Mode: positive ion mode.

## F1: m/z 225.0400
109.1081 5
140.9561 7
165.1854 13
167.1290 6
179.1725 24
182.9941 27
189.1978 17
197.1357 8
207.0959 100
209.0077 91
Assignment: Precursor loses C3H6 to 182.9941. No formula scored well. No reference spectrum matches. Observed at 26.2 min.

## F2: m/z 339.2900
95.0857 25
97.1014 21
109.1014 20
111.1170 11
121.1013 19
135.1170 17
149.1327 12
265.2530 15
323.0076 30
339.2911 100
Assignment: The ion is C21H39O3+. Confidence 1.00. Observed at 24.2 min.
Annotated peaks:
m/z 95.0857 C7H11+
m/z 97.1014 C7H13+
m/z 109.1014 C8H13+
m/z 111.1170 C8H15+
m/z 121.1013 C9H13+
m/z 135.1170 C10H15+
m/z 149.1327 C11H17+ (loss of C10H22O3)
m/z 265.2530 C18H33O+ (loss of C3H6O2)
m/z 339.2911 C21H39O3+ (precursor)

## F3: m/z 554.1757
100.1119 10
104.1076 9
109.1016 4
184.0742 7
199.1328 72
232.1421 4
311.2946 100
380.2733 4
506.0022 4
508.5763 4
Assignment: Low-mass fragments fit 104.1076 C5H14NO+, 100.1119 C6H14N+. No formula scored well. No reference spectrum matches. Observed at 26.0 min.

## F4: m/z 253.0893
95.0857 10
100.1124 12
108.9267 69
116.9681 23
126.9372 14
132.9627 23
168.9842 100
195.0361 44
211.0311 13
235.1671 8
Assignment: Low-mass fragments fit 95.0857 C7H11+. No formula scored well. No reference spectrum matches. Observed at 26.5 min.

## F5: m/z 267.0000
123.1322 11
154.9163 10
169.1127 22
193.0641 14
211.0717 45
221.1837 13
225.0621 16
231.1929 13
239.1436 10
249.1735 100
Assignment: Likely inorganic or metal-containing ion. This scan alone may not settle the call. Confidence 0.75. Observed at 28.7 min.

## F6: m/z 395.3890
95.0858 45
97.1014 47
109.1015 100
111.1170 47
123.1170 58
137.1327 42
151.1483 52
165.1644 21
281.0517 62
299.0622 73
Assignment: Low-mass fragments fit 165.1644 C12H21+, 151.1483 C11H19+, 137.1327 C10H17+, 123.1170 C9H15+, 111.1170 C8H15+, 109.1015 C8H13+, 97.1014 C7H13+, 95.0858 C7H11+. No formula scored well. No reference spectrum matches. Observed at 28.2 min.

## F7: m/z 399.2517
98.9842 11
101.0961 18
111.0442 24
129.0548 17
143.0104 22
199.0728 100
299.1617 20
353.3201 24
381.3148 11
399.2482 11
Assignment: [M+H]+ of C18H39O7P; probably Tri(butoxyethyl)phosphate, CCCCOCCOP(=O)(OCCOCCCC)OCCOCCCC or a near isomer. Likely class: Organic phosphoric acids and derivatives. Confidence 0.87. Observed at 27.4 min.
Annotated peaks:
m/z 98.9842 H4O4P+
m/z 101.0961 C6H13O+
m/z 111.0442 C6H7O2+
m/z 129.0548 C6H9O3+
m/z 143.0104 C2H8O5P+
m/z 199.0728 C6H16O5P+
m/z 299.1617 C12H28O6P+ (loss of C6H12O)
m/z 399.2482 C18H40O7P+ (precursor)
Chance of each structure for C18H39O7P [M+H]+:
Tri(butoxyethyl)phosphate, CCCCOCCOP(=O)(OCCOCCCC)OCCOCCCC: 0.44
none of these: 0.56

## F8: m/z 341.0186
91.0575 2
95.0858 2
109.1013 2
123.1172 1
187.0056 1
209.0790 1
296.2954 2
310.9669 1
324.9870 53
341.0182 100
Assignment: Ranked ion formulas (unconfirmed): C12H15Cl2O7+ (score 0.10, explains 64%). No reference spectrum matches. Observed at 25.5 min.

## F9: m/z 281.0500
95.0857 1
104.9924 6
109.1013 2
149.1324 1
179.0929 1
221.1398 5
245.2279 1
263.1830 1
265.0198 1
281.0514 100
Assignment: No formula scored well. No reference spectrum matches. Observed at 27.2 min.

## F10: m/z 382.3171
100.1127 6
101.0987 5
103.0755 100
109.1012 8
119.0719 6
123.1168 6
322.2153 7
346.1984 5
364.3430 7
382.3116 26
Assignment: Low-mass fragments fit 123.1168 C9H15+, 109.1012 C8H13+, 100.1127 C6H14N+. No formula scored well. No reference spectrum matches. Observed at 24.7 min.

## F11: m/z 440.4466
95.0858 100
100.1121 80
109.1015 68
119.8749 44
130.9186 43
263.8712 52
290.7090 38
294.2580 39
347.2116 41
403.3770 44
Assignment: Tentative composition C28H58NO2+. Observed at 28.2 min.

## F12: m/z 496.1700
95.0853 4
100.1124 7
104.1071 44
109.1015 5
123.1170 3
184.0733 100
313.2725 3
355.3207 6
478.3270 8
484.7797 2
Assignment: Low-mass fragments fit 104.1071 C5H14NO+, 100.1124 C6H14N+. Possible markers: 104.1071 (choline). No formula scored well. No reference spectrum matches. Observed at 26.0 min.

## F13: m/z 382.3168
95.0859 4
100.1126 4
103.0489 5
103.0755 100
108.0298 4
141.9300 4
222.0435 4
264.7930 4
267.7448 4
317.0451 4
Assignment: No formula scored well. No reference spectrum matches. Observed at 26.8 min.

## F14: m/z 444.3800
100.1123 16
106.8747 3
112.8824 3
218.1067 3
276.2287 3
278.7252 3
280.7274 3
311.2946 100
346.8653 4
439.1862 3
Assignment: Low-mass fragments fit 100.1123 C6H14N+. Ranked ion formulas (unconfirmed): C24H50N3O4+ (score 0.36, explains 56%). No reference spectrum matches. Observed at 26.3 min.

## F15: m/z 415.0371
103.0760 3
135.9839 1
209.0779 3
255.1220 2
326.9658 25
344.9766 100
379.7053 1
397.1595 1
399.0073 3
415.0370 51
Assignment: Likely inorganic or metal-containing ion. Confidence 0.80. Observed at 24.4 min.

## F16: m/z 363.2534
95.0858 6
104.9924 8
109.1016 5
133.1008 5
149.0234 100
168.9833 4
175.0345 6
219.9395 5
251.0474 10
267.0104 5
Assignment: C22H35O4+; most likely C22H34O4 as [M+H]+. No structure assigned. This scan alone may not settle the call. Confidence 0.85. Observed at 24.7 min.
Annotated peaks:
m/z 95.0858 C7H11+
m/z 109.1016 C8H13+
m/z 133.1008 C10H13+
m/z 149.0234 C8H5O3+

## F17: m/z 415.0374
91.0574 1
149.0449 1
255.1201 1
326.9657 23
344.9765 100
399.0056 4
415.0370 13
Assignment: Likely inorganic or metal-containing ion. Confidence 0.80. Observed at 26.3 min.

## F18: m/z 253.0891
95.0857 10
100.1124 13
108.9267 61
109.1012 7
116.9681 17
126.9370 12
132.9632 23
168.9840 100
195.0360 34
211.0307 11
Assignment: Low-mass fragments fit 109.1012 C8H13+, 95.0857 C7H11+. No formula scored well. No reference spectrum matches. Observed at 27.5 min.

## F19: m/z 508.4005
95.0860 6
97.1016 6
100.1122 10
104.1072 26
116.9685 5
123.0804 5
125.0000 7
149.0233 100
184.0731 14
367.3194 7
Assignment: Low-mass fragments fit 104.1072 C5H14NO+, 100.1122 C6H14N+, 97.1016 C7H13+, 95.0860 C7H11+. Possible markers: 104.1072 (choline). No formula scored well. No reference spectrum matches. Observed at 24.7 min.

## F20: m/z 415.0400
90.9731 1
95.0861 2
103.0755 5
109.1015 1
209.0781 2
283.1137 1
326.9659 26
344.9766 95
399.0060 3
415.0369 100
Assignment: Likely inorganic or metal-containing ion. Confidence 0.80. Observed at 27.3 min.

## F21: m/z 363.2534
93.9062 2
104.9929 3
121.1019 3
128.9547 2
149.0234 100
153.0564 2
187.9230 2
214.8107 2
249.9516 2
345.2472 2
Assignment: Tentative composition C22H35O4+. This scan alone may not settle the call. Confidence 0.81. Observed at 25.8 min.
Annotated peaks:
m/z 149.0234 C8H5O3+

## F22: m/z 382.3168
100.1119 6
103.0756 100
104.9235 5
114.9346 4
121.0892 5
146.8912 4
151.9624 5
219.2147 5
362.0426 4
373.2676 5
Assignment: Low-mass fragments fit 103.0756 C5H11O2+, 100.1119 C6H14N+. No formula scored well. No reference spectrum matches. Observed at 27.8 min.

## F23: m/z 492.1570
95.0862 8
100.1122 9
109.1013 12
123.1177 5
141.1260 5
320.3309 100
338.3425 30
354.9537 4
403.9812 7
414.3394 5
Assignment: Low-mass fragments fit 123.1177 C9H15+, 109.1013 C8H13+, 100.1122 C6H14N+, 95.0862 C7H11+. No formula scored well. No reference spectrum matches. Observed at 26.1 min.

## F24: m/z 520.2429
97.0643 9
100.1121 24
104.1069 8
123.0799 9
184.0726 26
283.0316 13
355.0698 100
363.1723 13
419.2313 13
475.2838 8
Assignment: Likely siloxane background ion. Confidence 0.95. Observed at 27.1 min.

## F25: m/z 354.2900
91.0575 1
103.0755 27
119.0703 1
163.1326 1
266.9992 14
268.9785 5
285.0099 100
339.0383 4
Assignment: Likely siloxane background ion. Confidence 0.95. Observed at 24.4 min.

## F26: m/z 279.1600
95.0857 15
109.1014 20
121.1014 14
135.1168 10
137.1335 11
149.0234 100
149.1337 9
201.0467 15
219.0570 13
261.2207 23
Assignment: C16H23O4+; most likely C16H22O4 as [M+H]+. No structure assigned. Likely class: Benzene and substituted derivatives. This scan alone may not settle the call. Confidence 0.90. Observed at 24.6 min.
Annotated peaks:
m/z 95.0857 C7H11+ (loss of C9H12O4)
m/z 109.1014 C8H13+ (loss of C8H10O4)
m/z 121.1014 C9H13+ (loss of C7H10O4)
m/z 135.1168 C10H15+ (loss of C6H8O4)
m/z 137.1335 C10H17+ (loss of C6H6O4)
m/z 149.0234 C8H5O3+ (loss of C8H18O)
Chance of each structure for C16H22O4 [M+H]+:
Dibutyl phthalate, CCCCOC(=O)c1ccccc1C(=O)OCCCC: 0.30
Diisobutyl phthalate, CC(C)COC(=O)c1ccccc1C(=O)OCC(C)C: 0.05
none of these: 0.65

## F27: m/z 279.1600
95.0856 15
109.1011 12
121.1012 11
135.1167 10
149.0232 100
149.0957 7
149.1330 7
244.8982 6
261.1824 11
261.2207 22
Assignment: C16H23O4+; most likely C16H22O4 as [M+H]+. No structure assigned. Likely class: Benzene and substituted derivatives. Confidence 0.92. Observed at 27.3 min.
Annotated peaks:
m/z 95.0856 C7H11+ (loss of C9H12O4)
m/z 109.1011 C8H13+ (loss of C8H10O4)
m/z 121.1012 C9H13+ (loss of C7H10O4)
m/z 135.1167 C10H15+ (loss of C6H8O4)
m/z 149.0232 C8H5O3+ (loss of C8H18O)
m/z 149.0957 C10H13O+ (loss of C6H10O3)
m/z 149.1330 C11H17+ (loss of C5H6O4)
Chance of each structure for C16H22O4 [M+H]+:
Dibutyl phthalate, CCCCOC(=O)c1ccccc1C(=O)OCCCC: 0.30
Diisobutyl phthalate, CC(C)COC(=O)c1ccccc1C(=O)OCC(C)C: 0.07
MEHP, CCCCC(CC)COC(=O)c1ccccc1C(=O)O: 0.05
none of these: 0.58

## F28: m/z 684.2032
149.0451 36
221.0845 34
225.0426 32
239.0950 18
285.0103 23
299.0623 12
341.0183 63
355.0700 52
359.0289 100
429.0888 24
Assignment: Likely siloxane background ion. Confidence 0.95. Observed at 28.1 min.

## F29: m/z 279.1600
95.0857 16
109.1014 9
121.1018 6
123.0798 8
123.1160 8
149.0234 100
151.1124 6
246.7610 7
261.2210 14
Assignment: C16H23O4+; most likely C16H22O4 as [M+H]+. No structure assigned. Likely class: Benzene and substituted derivatives. Confidence 0.96. Observed at 28.3 min.
Annotated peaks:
m/z 95.0857 C7H11+ (loss of C9H12O4)
m/z 109.1014 C8H13+ (loss of C8H10O4)
m/z 121.1018 C9H13+ (loss of C7H10O4)
m/z 123.0798 C8H11O+ (loss of C8H12O3)
m/z 149.0234 C8H5O3+ (loss of C8H18O)
m/z 151.1124 C10H15O+ (loss of C6H8O3)
Chance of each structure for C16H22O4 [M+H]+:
Dibutyl phthalate, CCCCOC(=O)c1ccccc1C(=O)OCCCC: 0.30
Diisobutyl phthalate, CC(C)COC(=O)c1ccccc1C(=O)OCC(C)C: 0.07
MEHP, CCCCC(CC)COC(=O)c1ccccc1C(=O)O: 0.05
none of these: 0.58

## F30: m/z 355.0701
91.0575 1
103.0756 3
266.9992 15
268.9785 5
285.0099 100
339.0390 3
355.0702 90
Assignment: Likely siloxane background ion. Confidence 0.95. Observed at 28.6 min.

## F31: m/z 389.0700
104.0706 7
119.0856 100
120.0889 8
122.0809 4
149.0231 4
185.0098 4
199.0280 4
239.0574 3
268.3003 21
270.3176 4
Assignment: Low-mass fragments fit 119.0856 C9H11+, 104.0706 C4H10NO2+. No formula scored well. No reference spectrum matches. Observed at 25.1 min.

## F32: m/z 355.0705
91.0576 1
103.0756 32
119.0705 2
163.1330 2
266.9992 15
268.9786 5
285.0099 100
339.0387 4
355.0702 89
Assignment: Likely siloxane background ion. Confidence 0.95. Observed at 26.6 min.

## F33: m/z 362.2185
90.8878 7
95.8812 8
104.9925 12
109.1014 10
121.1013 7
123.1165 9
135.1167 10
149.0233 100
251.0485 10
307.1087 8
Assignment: Low-mass fragments fit 135.1167 C10H15+, 123.1165 C9H15+, 121.1013 C9H13+, 109.1014 C8H13+. No formula scored well. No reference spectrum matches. Observed at 27.4 min.

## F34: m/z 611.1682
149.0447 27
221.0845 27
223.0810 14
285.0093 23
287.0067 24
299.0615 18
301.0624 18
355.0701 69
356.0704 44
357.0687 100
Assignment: Likely siloxane background ion. Confidence 0.95. Observed at 28.7 min.

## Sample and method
Organism or sample type: Mus musculus
Acquired on: LTQ Orbitrap Velos
Run details: time: 4 days; method: lipidomics LC-MS/MS positive mode, LTQ Orbitrap Velos; material: lung
Data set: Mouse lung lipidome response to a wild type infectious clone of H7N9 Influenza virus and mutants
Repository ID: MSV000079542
